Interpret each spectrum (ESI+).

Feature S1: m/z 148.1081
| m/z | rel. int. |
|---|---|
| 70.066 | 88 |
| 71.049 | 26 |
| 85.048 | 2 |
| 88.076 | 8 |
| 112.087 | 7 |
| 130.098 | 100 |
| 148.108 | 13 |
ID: Likely 2-(4,4-dihydroxybutyl)guanidine, NC(N)=NCCCC(O)O (C5H13N3O2, [M+H]+). Class: Organonitrogen compounds. Retention time: 1.1 min.
Peak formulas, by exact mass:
  70.066: C4H8N+ loss of CH6N2O2
  71.049: C4H7O+ loss of CH7N3O
  88.076: C4H10NO+ loss of CH4N2O
  112.087: C5H10N3+ loss of 2 H2O
  130.098: C5H12N3O+ loss of H2O
  148.108: precursor
Possible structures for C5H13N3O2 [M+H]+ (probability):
  2-(4,4-dihydroxybutyl)guanidine, NC(N)=NCCCC(O)O, p=72%
  other, p=28%

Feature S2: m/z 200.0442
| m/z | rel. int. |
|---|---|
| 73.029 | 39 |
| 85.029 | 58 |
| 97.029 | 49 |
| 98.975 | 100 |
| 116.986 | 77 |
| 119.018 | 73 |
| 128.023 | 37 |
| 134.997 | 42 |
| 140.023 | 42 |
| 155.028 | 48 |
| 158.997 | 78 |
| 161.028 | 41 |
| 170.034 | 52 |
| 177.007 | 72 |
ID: Reads as calcium adduct ion (CaC4H13N2O3Na+). Retention time: 1.1 min.

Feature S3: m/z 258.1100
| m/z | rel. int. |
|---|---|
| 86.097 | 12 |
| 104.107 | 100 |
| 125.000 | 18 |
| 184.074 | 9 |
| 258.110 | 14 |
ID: Ranked ion formulas (unconfirmed): C8H21NO6P+ 0.66; C10H21KNO4+ 0.13; C13H17NNaO3+ 0.09. If C8H21NO6P+: fragment formulas: 184.074 C5H15NO4P+, 125.000 C2H6O4P+, 104.107 C5H14NO+, 86.097 C5H12N+. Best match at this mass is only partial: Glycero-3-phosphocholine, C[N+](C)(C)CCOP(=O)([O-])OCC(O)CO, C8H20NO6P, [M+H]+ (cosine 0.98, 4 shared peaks). Retention time: 1.1 min.

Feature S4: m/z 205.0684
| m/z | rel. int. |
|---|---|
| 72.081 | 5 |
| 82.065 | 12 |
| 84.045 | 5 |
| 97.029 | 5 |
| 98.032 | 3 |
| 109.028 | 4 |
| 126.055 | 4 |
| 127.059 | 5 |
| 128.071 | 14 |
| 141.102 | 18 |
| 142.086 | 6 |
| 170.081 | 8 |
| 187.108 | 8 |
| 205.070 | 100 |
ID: Fragments with one fitting formula: 128.071 C6H10NO2+, 126.055 C6H8NO2+, 84.045 C4H6NO+, 82.065 C5H8N+. Retention time: 1.1 min.

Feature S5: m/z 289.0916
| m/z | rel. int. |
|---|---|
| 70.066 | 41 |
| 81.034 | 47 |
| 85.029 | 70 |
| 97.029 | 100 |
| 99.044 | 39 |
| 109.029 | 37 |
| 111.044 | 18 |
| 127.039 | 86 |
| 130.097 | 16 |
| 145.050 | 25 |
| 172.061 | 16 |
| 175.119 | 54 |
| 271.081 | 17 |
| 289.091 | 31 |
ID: Neutral losses: H2O to 271.081, C6H10O5 to 127.039, C6H12O6 to 109.029. Fragments with one fitting formula: 145.050 C6H9O4+, 130.097 C5H12N3O+, 127.039 C6H7O3+, 111.044 C6H7O2+, 109.029 C6H5O2+, 99.044 C5H7O2+, 97.029 C5H5O2+, 85.029 C4H5O2+, 81.034 C5H5O+, 70.066 C4H8N+. Retention time: 1.2 min.

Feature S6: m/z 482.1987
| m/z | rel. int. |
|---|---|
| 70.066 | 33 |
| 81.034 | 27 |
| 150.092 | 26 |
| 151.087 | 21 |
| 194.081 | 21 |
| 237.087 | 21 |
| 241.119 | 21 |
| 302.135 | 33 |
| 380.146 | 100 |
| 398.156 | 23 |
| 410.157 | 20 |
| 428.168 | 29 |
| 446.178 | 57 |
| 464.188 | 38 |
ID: Neutral losses: H2O to 464.188, 2 H2O to 446.178, 3 H2O to 428.168, C6H12O6 to 302.135. Fragments with one fitting formula: 151.087 C8H11N2O+, 150.092 C9H12NO+, 81.034 C5H5O+, 70.066 C4H8N+. Retention time: 1.2 min.

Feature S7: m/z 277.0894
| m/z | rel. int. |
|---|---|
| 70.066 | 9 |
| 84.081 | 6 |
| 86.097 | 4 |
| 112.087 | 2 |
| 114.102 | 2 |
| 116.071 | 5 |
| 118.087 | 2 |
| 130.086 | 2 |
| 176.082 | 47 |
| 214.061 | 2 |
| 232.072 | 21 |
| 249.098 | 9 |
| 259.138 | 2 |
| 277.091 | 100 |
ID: Fragments with one fitting formula: 116.071 C5H10NO2+, 86.097 C5H12N+, 84.081 C5H10N+, 70.066 C4H8N+. Retention time: 1.2 min.

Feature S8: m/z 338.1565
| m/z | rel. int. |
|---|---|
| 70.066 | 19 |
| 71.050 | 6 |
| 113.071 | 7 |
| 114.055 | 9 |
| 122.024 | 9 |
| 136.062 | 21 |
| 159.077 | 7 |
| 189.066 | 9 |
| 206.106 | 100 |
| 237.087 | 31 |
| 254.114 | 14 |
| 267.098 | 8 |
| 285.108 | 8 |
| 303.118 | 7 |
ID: Ion C12H24N3O8+, likely [M+H]+ of C12H23N3O8; structure open. Retention time: 1.2 min.
Peak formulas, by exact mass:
  70.066: C4H8N+
  71.050: C4H7O+
  113.071: C5H9N2O+
  114.055: C5H8NO2+
  122.024: C6H4NO2+
  159.077: C6H11N2O3+ loss of C6H13NO5
  189.066: C10H9N2O2+ loss of C2H15NO6
  206.106: C11H14N2O2+•
  237.087: C11H13N2O4+ loss of CH11NO4
  254.114: C11H16N3O4+ loss of CH8O4
  267.098: C12H15N2O5+ loss of H9NO3
  285.108: C12H17N2O6+ loss of 2 H2O + NH3
  303.118: C12H19N2O7+ loss of H2O + NH3

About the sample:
Sample origin: Solanum lycopersicum
MS platform: Q Exactive
Run details: material: Placenta; method: Scherzo column, positive ESI, Q Exactive; extract: methanol-water (1:1)
Study: Tomato Endophyte Positive Mode
